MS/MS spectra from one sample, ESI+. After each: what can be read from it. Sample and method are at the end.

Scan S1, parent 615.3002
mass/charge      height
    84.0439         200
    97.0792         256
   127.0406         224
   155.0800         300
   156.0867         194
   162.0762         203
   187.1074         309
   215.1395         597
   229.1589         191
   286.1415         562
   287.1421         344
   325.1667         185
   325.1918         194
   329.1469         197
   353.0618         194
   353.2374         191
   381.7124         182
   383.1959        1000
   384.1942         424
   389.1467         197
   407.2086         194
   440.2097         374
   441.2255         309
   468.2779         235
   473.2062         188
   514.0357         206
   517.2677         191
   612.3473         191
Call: Fragments with one fitting formula: 84.0439 C4H6NO+. Possible markers: 84.0439 (glutamate or glutamine fragment). Retention time: 3.0 min.

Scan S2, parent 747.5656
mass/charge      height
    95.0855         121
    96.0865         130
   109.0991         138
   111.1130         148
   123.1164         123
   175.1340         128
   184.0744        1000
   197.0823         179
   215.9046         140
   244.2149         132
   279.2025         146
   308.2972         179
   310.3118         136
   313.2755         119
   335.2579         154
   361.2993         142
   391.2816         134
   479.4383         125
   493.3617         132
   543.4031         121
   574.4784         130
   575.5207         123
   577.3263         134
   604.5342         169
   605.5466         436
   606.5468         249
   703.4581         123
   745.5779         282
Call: Ion formula probably C40H80N2O8P+. Likely class: Glycerophospholipids. Estimated probability 0.81. Retention time: 11.9 min.
Annotated peaks: 606.5468: C38H72NO4+ (loss of C2H8NO4P) | 493.3617: C26H54O6P+ | 310.3118: C20H40NO+ | 123.1164: C9H15+ | 95.0855: C7H11+

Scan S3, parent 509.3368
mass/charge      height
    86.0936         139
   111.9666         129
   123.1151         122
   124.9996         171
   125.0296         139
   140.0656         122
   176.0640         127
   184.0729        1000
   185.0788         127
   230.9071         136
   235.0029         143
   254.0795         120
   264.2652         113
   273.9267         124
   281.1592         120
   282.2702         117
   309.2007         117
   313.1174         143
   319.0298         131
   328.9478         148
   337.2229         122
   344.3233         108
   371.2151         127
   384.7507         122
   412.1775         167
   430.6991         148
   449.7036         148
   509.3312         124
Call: Ion formula probably C24H50N2O7P+. This scan alone may not settle the call. Retention time: 6.3 min.

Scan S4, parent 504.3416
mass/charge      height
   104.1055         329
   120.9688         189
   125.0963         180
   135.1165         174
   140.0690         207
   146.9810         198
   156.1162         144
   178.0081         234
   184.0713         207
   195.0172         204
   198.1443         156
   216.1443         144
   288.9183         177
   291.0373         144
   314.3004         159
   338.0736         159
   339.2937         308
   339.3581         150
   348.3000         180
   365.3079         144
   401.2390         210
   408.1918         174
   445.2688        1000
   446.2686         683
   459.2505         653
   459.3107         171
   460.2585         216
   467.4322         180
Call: Mass differences fit C3H9N to 445.2688. Fragments with one fitting formula: 135.1165 C10H15+, 104.1055 C5H14NO+. Possible markers: 104.1055 (choline). Retention time: 6.9 min.

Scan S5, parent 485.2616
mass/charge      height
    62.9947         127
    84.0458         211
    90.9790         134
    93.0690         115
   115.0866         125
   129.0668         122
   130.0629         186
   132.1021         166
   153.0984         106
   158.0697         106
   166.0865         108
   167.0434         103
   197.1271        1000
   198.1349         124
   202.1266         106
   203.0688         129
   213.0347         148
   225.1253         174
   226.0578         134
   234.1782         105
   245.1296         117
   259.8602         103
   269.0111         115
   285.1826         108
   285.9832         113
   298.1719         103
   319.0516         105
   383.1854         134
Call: Fragments with one fitting formula: 115.0866 C5H11N2O+. Retention time: 4.0 min.

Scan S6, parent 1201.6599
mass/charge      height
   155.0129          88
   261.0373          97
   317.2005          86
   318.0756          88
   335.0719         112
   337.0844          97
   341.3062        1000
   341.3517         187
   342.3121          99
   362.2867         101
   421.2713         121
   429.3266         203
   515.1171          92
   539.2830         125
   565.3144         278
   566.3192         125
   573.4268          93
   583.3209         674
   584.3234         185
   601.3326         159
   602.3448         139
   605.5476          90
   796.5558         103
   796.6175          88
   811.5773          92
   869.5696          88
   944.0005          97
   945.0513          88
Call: Ion formula probably C54H107O24P2+. Another ion of the same compound would help confirm this. Some main peaks are unassigned, so the spectrum may be mixed. Retention time: 7.1 min.

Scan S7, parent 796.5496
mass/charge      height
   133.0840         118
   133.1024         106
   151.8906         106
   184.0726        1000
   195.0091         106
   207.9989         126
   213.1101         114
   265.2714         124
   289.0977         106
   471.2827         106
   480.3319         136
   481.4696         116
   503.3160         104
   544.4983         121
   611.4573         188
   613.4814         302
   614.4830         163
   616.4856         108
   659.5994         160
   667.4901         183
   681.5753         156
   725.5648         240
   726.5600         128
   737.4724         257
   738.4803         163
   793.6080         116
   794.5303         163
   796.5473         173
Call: Ion formula probably C44H79NO9P+. Estimated probability 0.59. Retention time: 10.5 min.
Annotated peaks: 796.5473: precursor | 737.4724: C41H70O9P+ (loss of C3H9N) | 659.5994: C43H79O4+ (loss of CNO5P) | 616.4856: C38H67NO3P+ (loss of C6H12O6) | 611.4573: C32H68O8P+ (loss of C12H11NO) | 480.3319: C27H46NO6+ | 471.2827: C25H44O6P+ | 213.1101: C11H17O4+ | 207.9989: C5H7NO6P+

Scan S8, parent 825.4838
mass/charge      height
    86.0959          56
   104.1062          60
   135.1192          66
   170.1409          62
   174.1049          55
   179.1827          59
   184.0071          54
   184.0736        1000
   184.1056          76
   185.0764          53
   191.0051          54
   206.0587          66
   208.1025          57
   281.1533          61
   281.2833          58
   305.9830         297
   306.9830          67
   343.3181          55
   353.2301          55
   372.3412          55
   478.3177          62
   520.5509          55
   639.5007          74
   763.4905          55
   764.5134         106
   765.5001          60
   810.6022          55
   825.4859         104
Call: Fragments with one fitting formula: 104.1062 C5H14NO+, 86.0959 C5H12N+. Retention time: 9.9 min.

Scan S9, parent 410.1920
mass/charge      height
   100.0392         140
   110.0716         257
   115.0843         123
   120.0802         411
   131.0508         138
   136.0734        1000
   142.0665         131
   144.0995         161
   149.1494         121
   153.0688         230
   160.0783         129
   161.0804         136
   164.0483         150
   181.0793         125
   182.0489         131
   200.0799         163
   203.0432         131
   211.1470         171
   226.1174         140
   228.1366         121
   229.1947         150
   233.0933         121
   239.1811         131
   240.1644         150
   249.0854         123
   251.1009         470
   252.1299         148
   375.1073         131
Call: Fragments with one fitting formula: 120.0802 C8H10N+, 100.0392 C4H6NO2+. Possible markers: 120.0802 (phenylalanine immonium). Retention time: 3.3 min.

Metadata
Source given for the study: Homo sapiens
MS platform: maXis
Preparation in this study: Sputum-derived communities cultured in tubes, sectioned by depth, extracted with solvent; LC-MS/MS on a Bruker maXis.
Treatment: tobramycin
Material: sputum culture section
Project: 3D WinCF Tubes
